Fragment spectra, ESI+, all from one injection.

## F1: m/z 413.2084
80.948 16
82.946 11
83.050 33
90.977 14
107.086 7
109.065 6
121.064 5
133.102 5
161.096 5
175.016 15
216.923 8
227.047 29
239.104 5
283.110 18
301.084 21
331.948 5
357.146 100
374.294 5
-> Tentative composition C21H34O6P+. Confidence 0.53. Observed at 10.4 min.
Peak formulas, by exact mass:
m/z 83.050 C5H7O+
m/z 107.086 C8H11+
m/z 109.065 C7H9O+
m/z 121.064 C8H9O+
m/z 175.016 C6H8O4P+
m/z 227.047 C10H12O4P+
m/z 239.104 C9H20O5P+
m/z 283.110 C14H20O4P+
m/z 301.084 C13H18O6P+
m/z 357.146 C17H26O6P+ (loss of C4H8)

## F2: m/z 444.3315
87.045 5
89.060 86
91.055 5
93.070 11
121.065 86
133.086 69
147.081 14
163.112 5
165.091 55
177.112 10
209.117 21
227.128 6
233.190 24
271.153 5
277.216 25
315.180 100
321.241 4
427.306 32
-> [M+NH4]+ of C24H42O6, probably CC(C)(C)CC(C)(C)c1ccc(OCCOCCOCCOCCOCCO)cc1. Likely class: Benzene and substituted derivatives. Confidence 0.76. Observed at 10.4 min.
Chance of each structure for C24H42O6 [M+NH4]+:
CC(C)(C)CC(C)(C)c1ccc(OCCOCCOCCOCCOCCO)cc1: 76%
something else: 24%
Peak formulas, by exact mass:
m/z 87.045 C4H7O2+
m/z 91.055 C7H7+
m/z 93.070 C7H9+
m/z 121.065 C8H9O+
m/z 147.081 C10H11O+
m/z 163.112 C11H15O+
m/z 165.091 C10H13O2+
m/z 209.117 C12H17O3+
m/z 227.128 C12H19O4+
m/z 233.190 C16H25O+ (piece *CCOc1ccc(C(C)(C)CC(C)(C)C)cc1)
m/z 315.180 C16H27O6+ (piece *c1ccc(OCCOCCOCCOCCOCCO)cc1)
m/z 427.306 C24H43O6+ (loss of NH3)

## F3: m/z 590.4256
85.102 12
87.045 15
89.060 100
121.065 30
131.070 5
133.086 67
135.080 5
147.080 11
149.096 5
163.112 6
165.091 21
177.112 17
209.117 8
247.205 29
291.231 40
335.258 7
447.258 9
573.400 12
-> Tentatively CCCCCCCCCc1ccc(OCCOCCOCCOCCOCCOCCOCCOCCO)cc1 or a related isomer (C31H56O9, [M+NH4]+). Likely class: Phenol ethers. Confidence 0.52. Observed at 10.6 min.
Chance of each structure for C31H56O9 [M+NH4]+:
CCCCCCCCCc1ccc(OCCOCCOCCOCCOCCOCCOCCOCCO)cc1: 30%
CCCCCCC(C)(C)c1ccc(OCCOCCOCCOCCOCCOCCOCCOCCO)cc1: 20%
something else: 50%
Peak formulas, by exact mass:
m/z 85.102 C6H13+
m/z 87.045 C4H7O2+
m/z 121.065 C8H9O+
m/z 131.070 C6H11O3+
m/z 135.080 C9H11O+
m/z 147.080 C10H11O+
m/z 149.096 C10H13O+
m/z 163.112 C11H15O+
m/z 165.091 C10H13O2+
m/z 209.117 C12H17O3+
m/z 247.205 C17H27O+
m/z 573.400 C31H57O9+ (loss of NH3)

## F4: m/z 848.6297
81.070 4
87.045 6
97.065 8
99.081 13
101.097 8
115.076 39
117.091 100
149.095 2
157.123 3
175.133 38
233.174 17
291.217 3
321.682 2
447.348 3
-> [M+NH4]+ of C42H86O15, probably CC(O)COC(C)COC(C)COC(C)COC(C)COC(C)COC(C)COC(C)COC(C)COC(C)COC(C)COC(C)COC(C)COC(C)CO. Likely class: Organooxygen compounds. Confidence 0.78. Observed at 10.3 min.
Chance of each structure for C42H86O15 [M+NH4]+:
CC(O)COC(C)COC(C)COC(C)COC(C)COC(C)COC(C)COC(C)COC(C)COC(C)COC(C)COC(C)COC(C)COC(C)CO: 78%
something else: 22%
Peak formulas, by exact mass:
m/z 87.045 C4H7O2+
m/z 97.065 C6H9O+
m/z 99.081 C6H11O+
m/z 101.097 C6H13O+
m/z 115.076 C6H11O2+
m/z 117.091 C6H13O2+
m/z 175.133 C9H19O3+
m/z 233.174 C12H25O4+

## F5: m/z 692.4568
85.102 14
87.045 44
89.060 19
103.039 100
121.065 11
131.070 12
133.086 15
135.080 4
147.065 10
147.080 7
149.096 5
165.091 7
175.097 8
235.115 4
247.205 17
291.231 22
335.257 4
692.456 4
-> Tentatively CCCCCCCCCc1ccc(OCCOCCOCCOCCOCCOCCOCCOCCOCCOCC(=O)O)cc1 or a related isomer (C35H62O12, [M+NH4]+). Confidence 0.53. Observed at 10.6 min.
Chance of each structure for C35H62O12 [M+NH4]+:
CCCCCCCCCc1ccc(OCCOCCOCCOCCOCCOCCOCCOCCOCCOCC(=O)O)cc1: 42%
CCC(C)CCC(CC)c1ccc(OCCOCCOCCOCCOCCOCCOCCOCCOCCOCC(=O)O)cc1: 6%
something else: 52%
Peak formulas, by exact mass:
m/z 85.102 C6H13+
m/z 87.045 C4H7O2+
m/z 89.060 C4H9O2+
m/z 103.039 C4H7O3+
m/z 121.065 C8H9O+
m/z 131.070 C6H11O3+
m/z 147.065 C6H11O4+
m/z 147.080 C10H11O+
m/z 149.096 C10H13O+
m/z 165.091 C10H13O2+
m/z 175.097 C8H15O4+
m/z 247.205 C17H27O+
m/z 692.456 C35H66NO12+ precursor

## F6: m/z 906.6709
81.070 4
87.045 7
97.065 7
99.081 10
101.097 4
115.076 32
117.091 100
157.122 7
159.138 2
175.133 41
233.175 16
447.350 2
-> [M+NH4]+ of C45H92O16, probably CC(O)COC(C)COC(C)COC(C)COC(C)COC(C)COC(C)COC(C)COC(C)COC(C)COC(C)COC(C)COC(C)COC(C)COC(C)CO. Likely class: Organooxygen compounds. Confidence 0.77. Observed at 10.5 min.
Chance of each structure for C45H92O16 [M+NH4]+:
CC(O)COC(C)COC(C)COC(C)COC(C)COC(C)COC(C)COC(C)COC(C)COC(C)COC(C)COC(C)COC(C)COC(C)COC(C)CO: 77%
something else: 23%
Peak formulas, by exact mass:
m/z 87.045 C4H7O2+
m/z 97.065 C6H9O+
m/z 99.081 C6H11O+
m/z 101.097 C6H13O+
m/z 115.076 C6H11O2+
m/z 117.091 C6H13O2+
m/z 157.122 C9H17O2+
m/z 175.133 C9H19O3+
m/z 233.175 C12H25O4+

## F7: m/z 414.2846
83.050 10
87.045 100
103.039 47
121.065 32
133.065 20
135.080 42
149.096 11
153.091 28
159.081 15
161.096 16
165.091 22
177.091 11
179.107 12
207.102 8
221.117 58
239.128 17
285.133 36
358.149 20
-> Ion C22H40NO6+, likely [M+NH4]+ of C22H36O6; structure open. Confidence 0.87. Observed at 10.4 min.
Chance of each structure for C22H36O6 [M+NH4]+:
CC(C)(C)CC(C)(C)c1ccc(OCCOCCOCCOCC(=O)O)cc1 (in silico): 11%
2-[2-[2-[2-(4-octylphenoxy)ethoxy]ethoxy]ethoxy]acetic acid, CCCCCCCCc1ccc(OCCOCCOCCOCC(=O)O)cc1: 8%
CCCCCC(C)(C)c1ccc(OCCOCCOCCOCC(=O)O)cc1: 5%
something else: 76%
Peak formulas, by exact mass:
m/z 83.050 C5H7O+
m/z 87.045 C4H7O2+
m/z 103.039 C4H7O3+
m/z 121.065 C8H9O+
m/z 133.065 C9H9O+
m/z 135.080 C9H11O+
m/z 149.096 C10H13O+
m/z 153.091 C9H13O2+
m/z 159.081 C11H11O+
m/z 161.096 C11H13O+
m/z 165.091 C10H13O2+
m/z 177.091 C11H13O2+
m/z 179.107 C11H15O2+
m/z 207.102 C12H15O3+
m/z 221.117 C13H17O3+
m/z 239.128 C13H19O4+
m/z 285.133 C14H21O6+

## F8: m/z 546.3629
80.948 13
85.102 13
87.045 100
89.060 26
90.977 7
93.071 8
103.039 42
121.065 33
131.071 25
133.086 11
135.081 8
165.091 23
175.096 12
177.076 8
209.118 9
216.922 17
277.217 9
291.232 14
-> Tentative composition C28H52NO9+. Confidence 0.83. Observed at 10.5 min.
Peak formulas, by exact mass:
m/z 85.102 C6H13+
m/z 87.045 C4H7O2+
m/z 89.060 C4H9O2+
m/z 93.071 C7H9+
m/z 103.039 C4H7O3+
m/z 121.065 C8H9O+
m/z 131.071 C6H11O3+
m/z 135.081 C9H11O+
m/z 165.091 C10H13O2+
m/z 175.096 C8H15O4+
m/z 177.076 C7H13O5+
m/z 209.118 C12H17O3+
m/z 277.217 C18H29O2+
m/z 291.232 C19H31O2+

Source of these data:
Source given for the study: environmental samples
MS platform: Q Exactive
Preparation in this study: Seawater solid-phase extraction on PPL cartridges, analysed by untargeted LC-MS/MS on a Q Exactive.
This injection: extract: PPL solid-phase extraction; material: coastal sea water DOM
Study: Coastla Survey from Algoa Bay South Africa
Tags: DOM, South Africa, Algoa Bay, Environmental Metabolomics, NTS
